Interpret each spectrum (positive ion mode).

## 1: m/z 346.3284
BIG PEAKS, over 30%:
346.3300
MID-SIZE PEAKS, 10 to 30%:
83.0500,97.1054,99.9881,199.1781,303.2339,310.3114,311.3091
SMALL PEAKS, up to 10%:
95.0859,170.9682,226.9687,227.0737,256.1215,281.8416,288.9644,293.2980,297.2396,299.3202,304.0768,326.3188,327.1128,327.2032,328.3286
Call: Tentative composition C20H44NO3+. This scan alone may not settle the call. Retention time: 5.8 min.

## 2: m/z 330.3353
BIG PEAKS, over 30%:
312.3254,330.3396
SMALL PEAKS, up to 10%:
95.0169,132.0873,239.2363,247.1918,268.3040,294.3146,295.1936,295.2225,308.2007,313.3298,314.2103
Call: Neutral losses: H2O to 312.3254. Ranked ion formulas (unconfirmed): C20H44NO2+ 0.51. If right, neutral C20H43NO2, [M+H]+. Under C20H44NO2+: peaks explained: 312.3254 C20H42NO+, 294.3146 C20H40N+. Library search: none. Retention time: 6.1 min.

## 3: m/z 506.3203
BIG PEAKS, over 30%:
489.2864 [C21H45O12+],506.3183 [C21H48NO12+ (precursor)]
MID-SIZE PEAKS, 10 to 30%:
177.1142 [C11H15NO+•],178.1170,189.1132 [C9H17O4+],233.1401 [C14H19NO2+•],247.1224,250.1567 [C15H22O3+•],265.1234 [C18H17O2+],273.0800 [C8H17O10+],275.8846,374.1475,471.2171,490.2804
SMALL PEAKS, up to 10%:
133.0883,195.1229 [C8H19O5+],223.1129 [C16H15O+],287.0246,339.0222,396.9542,402.9858,430.3047,445.2691,461.2086,467.0284
Call: Likely formula C21H44O12 ([M+NH4]+, ion C21H48NO12+). This scan alone may not settle the call. Retention time: 2.7 min.
Possible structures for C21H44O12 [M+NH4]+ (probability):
OCCOCCOCCOCCOCCOCC(O)COCCOCCOCCOCCO (in silico) (6%)
OCCOCCOCCOCCOCCOCCOCC(O)COCCOCCOCCO (in silico) (4%)
not listed (90%)

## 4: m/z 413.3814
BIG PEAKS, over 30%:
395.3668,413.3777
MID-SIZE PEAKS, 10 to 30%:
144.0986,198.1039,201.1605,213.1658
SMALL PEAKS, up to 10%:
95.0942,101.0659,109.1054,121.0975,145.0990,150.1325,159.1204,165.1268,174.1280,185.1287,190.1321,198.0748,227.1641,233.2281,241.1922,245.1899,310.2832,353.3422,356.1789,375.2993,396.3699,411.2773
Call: Low-mass fragments fit 174.1280 C12H16N+. Formula: undetermined. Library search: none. Retention time: 7.8 min.

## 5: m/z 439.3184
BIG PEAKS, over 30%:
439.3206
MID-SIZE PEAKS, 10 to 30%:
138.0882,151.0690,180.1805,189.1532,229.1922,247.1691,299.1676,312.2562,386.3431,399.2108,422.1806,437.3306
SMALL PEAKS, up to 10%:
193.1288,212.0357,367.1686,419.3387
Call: Ion formula C27H44NaO3+; adduct and structure open. This ion alone may not settle the call. Retention time: 7.3 min.

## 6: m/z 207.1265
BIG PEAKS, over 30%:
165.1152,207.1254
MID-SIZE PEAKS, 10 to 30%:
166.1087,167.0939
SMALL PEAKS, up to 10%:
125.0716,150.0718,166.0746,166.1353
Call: Neutral losses: C2H2O to 165.1152. Low-mass fragments fit 125.0716 C6H9N2O+. Formula: undetermined. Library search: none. Retention time: 9.4 min.

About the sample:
Species: Homo sapiens
MS platform: maXis
Preparation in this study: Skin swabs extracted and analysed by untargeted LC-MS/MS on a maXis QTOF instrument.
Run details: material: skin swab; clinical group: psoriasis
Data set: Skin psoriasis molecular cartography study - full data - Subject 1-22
